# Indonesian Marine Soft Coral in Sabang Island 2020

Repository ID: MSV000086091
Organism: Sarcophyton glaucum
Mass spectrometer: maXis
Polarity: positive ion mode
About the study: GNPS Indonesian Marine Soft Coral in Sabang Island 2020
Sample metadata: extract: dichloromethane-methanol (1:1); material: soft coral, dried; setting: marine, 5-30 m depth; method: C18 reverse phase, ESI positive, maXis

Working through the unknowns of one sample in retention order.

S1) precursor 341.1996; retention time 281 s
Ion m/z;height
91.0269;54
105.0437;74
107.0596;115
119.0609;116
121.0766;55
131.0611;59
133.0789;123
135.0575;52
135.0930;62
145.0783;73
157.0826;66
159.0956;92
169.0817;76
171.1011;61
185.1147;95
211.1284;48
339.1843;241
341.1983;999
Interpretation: By mass alone: 121.0766 C7H9N2+, 119.0609 C7H7N2+.

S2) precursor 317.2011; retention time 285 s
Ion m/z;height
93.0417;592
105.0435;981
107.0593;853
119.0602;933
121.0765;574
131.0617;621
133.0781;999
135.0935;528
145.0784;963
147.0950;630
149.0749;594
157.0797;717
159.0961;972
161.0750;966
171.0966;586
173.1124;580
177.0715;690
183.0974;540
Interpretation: By mass alone: 121.0765 C7H9N2+, 119.0602 C7H7N2+.

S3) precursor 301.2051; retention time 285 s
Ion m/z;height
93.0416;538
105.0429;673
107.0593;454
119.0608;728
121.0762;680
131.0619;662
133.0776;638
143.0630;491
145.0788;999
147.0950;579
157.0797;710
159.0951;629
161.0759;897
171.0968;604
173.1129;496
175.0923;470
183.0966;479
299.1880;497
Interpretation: No annotation.

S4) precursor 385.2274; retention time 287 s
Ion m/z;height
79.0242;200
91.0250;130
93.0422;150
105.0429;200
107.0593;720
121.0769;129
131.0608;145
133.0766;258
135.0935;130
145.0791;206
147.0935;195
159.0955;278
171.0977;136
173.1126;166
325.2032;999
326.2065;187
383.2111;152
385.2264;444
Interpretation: By mass alone: 131.0608 C8H7N2+.

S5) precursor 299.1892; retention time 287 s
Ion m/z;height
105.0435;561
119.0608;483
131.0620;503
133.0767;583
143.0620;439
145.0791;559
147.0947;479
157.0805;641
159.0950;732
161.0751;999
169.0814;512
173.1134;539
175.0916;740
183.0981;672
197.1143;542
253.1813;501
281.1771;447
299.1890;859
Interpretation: Losses from the precursor: H2O to 281.1771.

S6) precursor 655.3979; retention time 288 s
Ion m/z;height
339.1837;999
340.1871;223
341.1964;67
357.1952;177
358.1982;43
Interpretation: The ion is C40H56NaO6+. Much of the strong signal is not assigned to this ion.

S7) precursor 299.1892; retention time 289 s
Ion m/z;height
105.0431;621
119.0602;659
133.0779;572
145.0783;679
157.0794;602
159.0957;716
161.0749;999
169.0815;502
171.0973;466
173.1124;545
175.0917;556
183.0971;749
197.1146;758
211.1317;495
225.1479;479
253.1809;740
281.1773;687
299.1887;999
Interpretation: Losses from the precursor: H2O to 281.1773.

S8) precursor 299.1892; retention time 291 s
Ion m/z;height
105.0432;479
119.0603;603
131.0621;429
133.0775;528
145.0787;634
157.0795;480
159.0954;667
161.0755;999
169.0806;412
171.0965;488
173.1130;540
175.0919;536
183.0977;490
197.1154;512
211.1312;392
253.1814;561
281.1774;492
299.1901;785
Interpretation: Losses from the precursor: H2O to 281.1774.

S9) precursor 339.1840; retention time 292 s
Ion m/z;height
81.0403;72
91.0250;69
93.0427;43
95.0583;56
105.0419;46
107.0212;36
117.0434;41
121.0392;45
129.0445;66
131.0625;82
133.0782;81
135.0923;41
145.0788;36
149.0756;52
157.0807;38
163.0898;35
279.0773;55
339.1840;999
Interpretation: By mass alone: 135.0923 C8H11N2+, 129.0445 C8H5N2+, 121.0392 C6H5N2O+.

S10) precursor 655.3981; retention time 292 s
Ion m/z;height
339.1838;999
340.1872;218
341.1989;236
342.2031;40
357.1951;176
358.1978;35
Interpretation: Tentative composition C40H56NaO6+. Much of the strong signal is not assigned to this ion.

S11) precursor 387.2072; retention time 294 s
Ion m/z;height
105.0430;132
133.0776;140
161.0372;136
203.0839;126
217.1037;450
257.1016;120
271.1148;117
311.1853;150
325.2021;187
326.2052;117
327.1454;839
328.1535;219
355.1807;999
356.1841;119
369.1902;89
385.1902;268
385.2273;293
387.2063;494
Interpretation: Losses from the precursor: CH4O to 355.1807.

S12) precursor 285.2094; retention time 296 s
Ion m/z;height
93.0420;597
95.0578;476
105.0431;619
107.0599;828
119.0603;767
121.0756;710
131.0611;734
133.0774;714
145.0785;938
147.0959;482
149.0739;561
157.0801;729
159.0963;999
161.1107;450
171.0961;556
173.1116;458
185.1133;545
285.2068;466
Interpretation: No annotation.

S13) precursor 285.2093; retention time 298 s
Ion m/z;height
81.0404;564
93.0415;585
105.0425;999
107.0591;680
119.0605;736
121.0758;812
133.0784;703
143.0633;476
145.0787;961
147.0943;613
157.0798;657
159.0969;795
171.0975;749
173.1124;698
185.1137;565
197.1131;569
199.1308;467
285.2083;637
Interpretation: By mass alone: 119.0605 C7H7N2+.

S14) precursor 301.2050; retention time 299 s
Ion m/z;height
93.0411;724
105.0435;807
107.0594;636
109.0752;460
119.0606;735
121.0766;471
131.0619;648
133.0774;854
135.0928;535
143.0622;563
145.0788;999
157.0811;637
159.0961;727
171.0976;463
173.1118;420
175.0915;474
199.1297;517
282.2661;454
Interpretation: No confident match or formula.

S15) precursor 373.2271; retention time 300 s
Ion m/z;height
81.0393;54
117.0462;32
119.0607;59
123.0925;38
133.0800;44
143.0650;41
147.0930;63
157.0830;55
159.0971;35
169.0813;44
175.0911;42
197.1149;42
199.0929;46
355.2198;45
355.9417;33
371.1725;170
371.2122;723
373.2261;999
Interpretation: By mass alone: 119.0607 C7H7N2+. Ranked ion formulas (unconfirmed): C25H29N2O+ (22% of fragment height).

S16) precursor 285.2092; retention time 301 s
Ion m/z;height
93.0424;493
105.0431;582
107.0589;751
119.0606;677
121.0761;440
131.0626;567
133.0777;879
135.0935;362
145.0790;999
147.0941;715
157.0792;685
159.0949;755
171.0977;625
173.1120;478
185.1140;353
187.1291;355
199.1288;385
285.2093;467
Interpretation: By mass alone: 121.0761 C7H9N2+, 119.0606 C7H7N2+.

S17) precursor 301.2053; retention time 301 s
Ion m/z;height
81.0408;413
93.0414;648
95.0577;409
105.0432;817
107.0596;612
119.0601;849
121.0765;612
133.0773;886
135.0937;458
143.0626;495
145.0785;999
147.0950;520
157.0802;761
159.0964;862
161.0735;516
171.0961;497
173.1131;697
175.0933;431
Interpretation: Unknown.

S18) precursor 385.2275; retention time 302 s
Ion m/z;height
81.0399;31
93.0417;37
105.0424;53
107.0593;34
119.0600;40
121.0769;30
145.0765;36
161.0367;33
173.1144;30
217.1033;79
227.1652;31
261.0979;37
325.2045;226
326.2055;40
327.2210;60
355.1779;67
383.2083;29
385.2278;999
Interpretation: Losses from the precursor: C2H4O2 to 325.2045. By mass alone: 145.0765 C9H9N2+, 119.0600 C7H7N2+.

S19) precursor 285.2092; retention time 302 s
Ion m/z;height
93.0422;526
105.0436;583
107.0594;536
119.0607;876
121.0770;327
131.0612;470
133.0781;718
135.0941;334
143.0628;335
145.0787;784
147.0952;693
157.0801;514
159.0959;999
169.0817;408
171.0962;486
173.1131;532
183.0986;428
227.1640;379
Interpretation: By mass alone: 119.0607 C7H7N2+.

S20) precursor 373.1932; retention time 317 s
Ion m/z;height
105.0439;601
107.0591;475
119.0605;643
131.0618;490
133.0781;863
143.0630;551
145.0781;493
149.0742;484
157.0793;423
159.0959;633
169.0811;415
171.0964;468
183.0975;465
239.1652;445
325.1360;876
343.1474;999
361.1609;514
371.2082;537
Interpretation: By mass alone: 119.0605 C7H7N2+.

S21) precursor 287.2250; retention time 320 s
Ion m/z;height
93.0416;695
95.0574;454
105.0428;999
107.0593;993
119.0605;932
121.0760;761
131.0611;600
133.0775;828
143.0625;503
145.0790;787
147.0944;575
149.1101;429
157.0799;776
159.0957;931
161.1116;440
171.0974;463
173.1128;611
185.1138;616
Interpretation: By mass alone: 119.0605 C7H7N2+.

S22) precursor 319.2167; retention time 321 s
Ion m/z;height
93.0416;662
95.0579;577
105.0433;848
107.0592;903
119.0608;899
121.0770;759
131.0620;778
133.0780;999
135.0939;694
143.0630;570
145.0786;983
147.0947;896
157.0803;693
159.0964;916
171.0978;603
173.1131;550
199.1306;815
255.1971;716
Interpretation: By mass alone: 119.0608 C7H7N2+.

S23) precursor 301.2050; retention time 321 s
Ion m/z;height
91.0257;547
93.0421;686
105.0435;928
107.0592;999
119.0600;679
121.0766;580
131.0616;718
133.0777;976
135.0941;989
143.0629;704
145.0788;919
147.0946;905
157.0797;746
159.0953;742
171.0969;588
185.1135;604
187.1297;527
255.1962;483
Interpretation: No annotation.

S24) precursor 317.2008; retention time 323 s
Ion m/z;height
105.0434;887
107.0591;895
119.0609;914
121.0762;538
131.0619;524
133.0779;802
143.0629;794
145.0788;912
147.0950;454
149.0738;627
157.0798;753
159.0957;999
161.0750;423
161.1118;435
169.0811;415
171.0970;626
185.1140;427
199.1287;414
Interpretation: By mass alone: 121.0762 C7H9N2+, 119.0609 C7H7N2+.

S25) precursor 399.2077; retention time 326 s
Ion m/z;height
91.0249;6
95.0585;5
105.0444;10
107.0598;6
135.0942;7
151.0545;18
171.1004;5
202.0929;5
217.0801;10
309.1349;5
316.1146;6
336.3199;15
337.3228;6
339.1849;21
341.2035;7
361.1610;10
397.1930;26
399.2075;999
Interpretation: Losses from the precursor: C2H4O2 to 339.1849. By mass alone: 151.0545 C12H7+, 107.0598 C6H7N2+, 105.0444 C6H5N2+.
